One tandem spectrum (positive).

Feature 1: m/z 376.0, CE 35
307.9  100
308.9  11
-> Likely inorganic or metal-containing ion. This scan alone may not settle the call. Estimated probability 0.78. RT = 46.5 min

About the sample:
Listed for the study as a whole: Arabidopsis thaliana, blank sample
Acquired on: LTQ-FT (Thermo Fisher Scientific)
Sample: organism: Arabidopsis thaliana; ecotype: Col-0; genotype: wild-type; tissue: leaf
Study: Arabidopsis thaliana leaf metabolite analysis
